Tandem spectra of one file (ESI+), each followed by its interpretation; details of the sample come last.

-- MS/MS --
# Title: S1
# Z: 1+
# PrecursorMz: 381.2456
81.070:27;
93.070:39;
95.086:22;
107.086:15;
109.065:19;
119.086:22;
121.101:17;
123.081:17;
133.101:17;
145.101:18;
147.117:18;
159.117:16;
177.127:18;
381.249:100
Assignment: Ranked ion formulas (unconfirmed): C22H37O3S+ 0.56. If C22H37O3S+: fragment formulas: 177.127 C12H17O+, 159.117 C12H15+, 147.117 C11H15+, 123.081 C8H11O+, 119.086 C9H11+, 109.065 C7H9O+, 107.086 C8H11+, 95.086 C7H11+, 93.070 C7H9+, 81.070 C6H9+. Eluted at 519 s.

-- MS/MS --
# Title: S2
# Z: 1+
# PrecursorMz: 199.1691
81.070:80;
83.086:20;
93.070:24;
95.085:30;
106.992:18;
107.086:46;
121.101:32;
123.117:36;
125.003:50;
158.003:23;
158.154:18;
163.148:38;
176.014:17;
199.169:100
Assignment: C12H23O2+; most likely C12H22O2 as [M+H]+. No structure assigned. Confidence 0.81. Eluted at 523 s.
Annotated peaks: 81.070: C6H9+; 83.086: C6H11+; 93.070: C7H9+; 95.085: C7H11+; 107.086: C8H11+ loss of C4H12O2; 123.117: C9H15+ loss of C3H8O2; 163.148: C12H19+ loss of 2 H2O; 199.169: C12H23O2+ (precursor)

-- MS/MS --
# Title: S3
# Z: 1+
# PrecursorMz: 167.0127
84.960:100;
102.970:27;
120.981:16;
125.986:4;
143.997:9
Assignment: Likely inorganic or metal-containing ion. Confidence 0.80. Eluted at 525 s.

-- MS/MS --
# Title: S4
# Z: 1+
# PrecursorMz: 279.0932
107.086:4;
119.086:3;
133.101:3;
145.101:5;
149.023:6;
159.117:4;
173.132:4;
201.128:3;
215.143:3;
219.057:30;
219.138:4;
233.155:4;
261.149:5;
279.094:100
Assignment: Composition C18H16OP+; not identified further. Eluted at 525 s.

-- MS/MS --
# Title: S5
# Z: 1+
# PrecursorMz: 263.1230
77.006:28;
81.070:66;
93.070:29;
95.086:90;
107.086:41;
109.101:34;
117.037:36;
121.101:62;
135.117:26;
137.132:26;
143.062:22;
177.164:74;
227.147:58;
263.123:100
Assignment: Best ion formula, uncertain: C13H24ClOS+. Confidence 0.53. Eluted at 529 s.
Annotated peaks: 77.006: C2H5OS+; 81.070: C6H9+; 93.070: C7H9+; 95.086: C7H11+; 107.086: C8H11+; 109.101: C8H13+; 117.037: C5H9OS+; 135.117: C10H15+; 137.132: C10H17+; 143.062: C8H12Cl+; 177.164: C13H21+ loss of H3ClOS; 227.147: C13H23OS+ loss of HCl; 263.123: C13H24ClOS+ (precursor)

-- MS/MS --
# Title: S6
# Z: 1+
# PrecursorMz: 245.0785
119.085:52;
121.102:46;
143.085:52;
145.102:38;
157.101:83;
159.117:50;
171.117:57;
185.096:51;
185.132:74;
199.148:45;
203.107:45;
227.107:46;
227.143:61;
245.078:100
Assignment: Best ion formula, uncertain: C12H14NaO4+. Confidence 0.85. Eluted at 539 s.
Annotated peaks: 119.085: C9H11+; 143.085: C11H11+; 245.078: C12H14NaO4+ (precursor)

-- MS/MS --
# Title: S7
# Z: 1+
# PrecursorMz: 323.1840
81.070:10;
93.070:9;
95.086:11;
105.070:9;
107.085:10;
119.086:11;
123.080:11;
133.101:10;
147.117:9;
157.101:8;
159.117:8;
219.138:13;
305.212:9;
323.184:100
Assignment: C18H27O5+; most likely C18H26O5 as [M+H]+. No structure assigned. This scan alone may not settle the call. Confidence 0.73. Eluted at 542 s.
Annotated peaks: 81.070: C6H9+; 93.070: C7H9+; 95.086: C7H11+; 105.070: C8H9+; 107.085: C8H11+; 119.086: C9H11+; 123.080: C8H11O+; 147.117: C11H15+; 157.101: C12H13+; 159.117: C12H15+; 219.138: C14H19O2+; 323.184: C18H27O5+ (precursor)
Candidates for C18H26O5 [M+H]+, with the chance of each: C=C1COC2OC3OC4(C)CCC5C(C)CCC(C12C)C35OO4 (0.18); CC=CCC1C(=O)OC2OC3(C)CCC4C(C)CCC1C24OO3 (0.16); something else (0.66)

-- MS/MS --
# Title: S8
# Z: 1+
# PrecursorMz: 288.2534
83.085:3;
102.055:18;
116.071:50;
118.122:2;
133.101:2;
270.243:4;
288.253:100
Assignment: [M+H]+ of C16H33NO3; a weak lead is 2-(dodecylamino)-3-hydroxybutanoic acid, CCCCCCCCCCCCNC(C(=O)O)C(C)O or something close to it. Confidence 0.58. Eluted at 542 s.
Annotated peaks: 83.085: C6H11+; 102.055: C4H8NO2+; 116.071: C5H10NO2+; 270.243: C16H32NO2+ loss of H2O; 288.253: C16H34NO3+ (precursor)
Candidates for C16H33NO3 [M+H]+, with the chance of each: 2-(dodecylamino)-3-hydroxybutanoic acid, CCCCCCCCCCCCNC(C(=O)O)C(C)O (0.58); something else (0.42)

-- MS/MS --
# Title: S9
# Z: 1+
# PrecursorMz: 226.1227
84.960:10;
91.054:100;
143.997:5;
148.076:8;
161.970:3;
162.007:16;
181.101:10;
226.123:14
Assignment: Best ion formula, uncertain: C15H16NO+. Confidence 0.82. Eluted at 544 s.
Annotated peaks: 91.054: C7H7+; 148.076: C9H10NO+ loss of C6H6; 181.101: C14H13+ loss of CH3NO; 226.123: C15H16NO+ (precursor)

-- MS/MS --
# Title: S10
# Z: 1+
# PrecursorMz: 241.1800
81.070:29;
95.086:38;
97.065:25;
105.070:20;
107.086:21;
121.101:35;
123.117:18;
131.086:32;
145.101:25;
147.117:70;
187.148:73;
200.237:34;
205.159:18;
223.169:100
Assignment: Tentatively the lipid FA 14:2;O (C14H24O3, [M+H]+). Confidence 0.51. Eluted at 549 s.
Annotated peaks: 81.070: C6H9+; 95.086: C7H11+; 97.065: C6H9O+; 105.070: C8H9+; 107.086: C8H11+; 123.117: C9H15+; 131.086: C10H11+; 147.117: C11H15+ loss of C3H10O3; 187.148: C14H19+ loss of 3 H2O; 205.159: C14H21O+ loss of 2 H2O; 223.169: C14H23O2+ loss of H2O

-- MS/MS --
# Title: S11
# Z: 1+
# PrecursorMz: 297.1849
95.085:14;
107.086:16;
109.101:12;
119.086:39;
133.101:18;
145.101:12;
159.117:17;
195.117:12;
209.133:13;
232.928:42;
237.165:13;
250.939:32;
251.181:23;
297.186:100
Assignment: Composition C20H25O2+; not identified further. Confidence 0.98. Eluted at 550 s.
Annotated peaks: 95.085: C7H11+; 107.086: C8H11+; 109.101: C8H13+; 119.086: C9H11+; 159.117: C12H15+; 195.117: C15H15+; 209.133: C16H17+ loss of C4H8O2; 297.186: C20H25O2+ (precursor)

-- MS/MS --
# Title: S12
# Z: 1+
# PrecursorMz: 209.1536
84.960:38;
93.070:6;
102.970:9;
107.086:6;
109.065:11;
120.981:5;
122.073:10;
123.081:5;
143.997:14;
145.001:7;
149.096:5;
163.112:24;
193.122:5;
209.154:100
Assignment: Composition C13H21O2+; not identified further. Confidence 1.00. Eluted at 553 s.
Annotated peaks: 93.070: C7H9+; 107.086: C8H11+; 109.065: C7H9O+; 122.073: C8H10O+•; 123.081: C8H11O+ loss of C5H10O; 149.096: C10H13O+ loss of C3H8O; 163.112: C11H15O+ loss of C2H6O; 193.122: C12H17O2+ loss of CH4; 209.154: C13H21O2+ (precursor)
Candidates for C13H20O2 [M+H]+, with the chance of each: CC(=O)C=CC12OC1(C)CCCC2(C)C (0.31); CC1=C2CCCCC(O)C2(C)CCC1=O (0.04); something else (0.65)

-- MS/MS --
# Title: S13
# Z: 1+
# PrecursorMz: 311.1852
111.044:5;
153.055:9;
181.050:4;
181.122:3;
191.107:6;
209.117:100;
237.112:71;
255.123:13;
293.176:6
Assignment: C17H27O5+; most likely C17H26O5 as [M+H]+. No structure assigned. Confidence 0.82. Eluted at 555 s.
Annotated peaks: 111.044: C6H7O2+; 153.055: C8H9O3+; 191.107: C12H15O2+; 209.117: C12H17O3+; 237.112: C13H17O4+ loss of C4H10O; 255.123: C13H19O5+ loss of C4H8; 293.176: C17H25O4+ loss of H2O

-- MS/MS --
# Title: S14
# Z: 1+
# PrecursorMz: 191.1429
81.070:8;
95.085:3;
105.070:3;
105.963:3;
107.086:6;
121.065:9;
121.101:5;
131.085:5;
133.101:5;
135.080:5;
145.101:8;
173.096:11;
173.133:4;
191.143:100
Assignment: Composition C13H19O+; not identified further. Confidence 1.00. Eluted at 556 s.
Annotated peaks: 81.070: C6H9+; 95.085: C7H11+ loss of C6H8O; 105.070: C8H9+ loss of C5H10O; 107.086: C8H11+ loss of C5H8O; 121.065: C8H9O+ loss of C5H10; 131.085: C10H11+ loss of C3H8O; 135.080: C9H11O+ loss of C4H8; 173.133: C13H17+ loss of H2O; 191.143: C13H19O+ (precursor)

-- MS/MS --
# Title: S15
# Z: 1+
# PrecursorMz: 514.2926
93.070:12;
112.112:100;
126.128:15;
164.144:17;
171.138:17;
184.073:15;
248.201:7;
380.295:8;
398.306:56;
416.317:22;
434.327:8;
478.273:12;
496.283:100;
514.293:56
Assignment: Tentatively the lipid LPC 18:5 (C26H44NO7P, [M+H]+). This scan alone may not settle the call. Confidence 0.67. Eluted at 556 s.
Annotated peaks: 93.070: C7H9+; 112.112: C7H14N+; 126.128: C8H16N+; 164.144: C11H18N+; 171.138: C10H19O2+; 184.073: C5H15NO4P+; 248.201: C16H26NO+; 416.317: C26H42NO3+ loss of H3PO4; 434.327: C26H44NO4+ loss of HPO3; 478.273: C26H41NO5P+ loss of 2 H2O; 496.283: C26H43NO6P+ loss of H2O; 514.293: C26H45NO7P+ (precursor)

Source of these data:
Source given for the study: environmental samples
MS platform: Q Exactive
Material: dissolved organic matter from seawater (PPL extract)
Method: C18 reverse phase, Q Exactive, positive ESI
Extract: solid phase extraction (PPL), methanol
Study: Lab ETNP 2017 and 2018
Tags: DOM, marine metabolomes
Repository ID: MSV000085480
